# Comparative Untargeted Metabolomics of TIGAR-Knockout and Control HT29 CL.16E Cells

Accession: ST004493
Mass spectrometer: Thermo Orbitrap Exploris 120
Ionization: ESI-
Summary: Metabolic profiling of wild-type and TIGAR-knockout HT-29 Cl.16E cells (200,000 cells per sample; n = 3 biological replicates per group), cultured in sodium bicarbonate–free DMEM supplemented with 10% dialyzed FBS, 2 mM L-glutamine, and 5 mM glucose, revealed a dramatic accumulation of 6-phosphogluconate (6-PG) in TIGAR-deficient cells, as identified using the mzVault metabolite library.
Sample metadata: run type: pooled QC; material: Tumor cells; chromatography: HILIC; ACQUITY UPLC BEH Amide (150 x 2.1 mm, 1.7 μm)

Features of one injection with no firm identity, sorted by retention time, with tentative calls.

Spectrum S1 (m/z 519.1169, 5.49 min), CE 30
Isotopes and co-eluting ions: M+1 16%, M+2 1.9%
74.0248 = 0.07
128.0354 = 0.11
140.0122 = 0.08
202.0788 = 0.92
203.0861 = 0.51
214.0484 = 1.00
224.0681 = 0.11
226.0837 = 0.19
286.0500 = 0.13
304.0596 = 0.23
Formula: undetermined. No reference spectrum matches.

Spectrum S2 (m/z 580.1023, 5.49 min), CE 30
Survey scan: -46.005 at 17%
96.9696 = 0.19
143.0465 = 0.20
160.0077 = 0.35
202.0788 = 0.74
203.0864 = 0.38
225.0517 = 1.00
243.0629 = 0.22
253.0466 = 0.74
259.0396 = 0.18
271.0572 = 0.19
Formula: undetermined. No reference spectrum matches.

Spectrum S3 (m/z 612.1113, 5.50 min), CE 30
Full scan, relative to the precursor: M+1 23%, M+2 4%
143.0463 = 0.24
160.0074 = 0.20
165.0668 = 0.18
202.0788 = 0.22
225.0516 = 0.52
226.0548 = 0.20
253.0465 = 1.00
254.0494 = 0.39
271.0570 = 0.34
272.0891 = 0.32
Formula: undetermined. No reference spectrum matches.
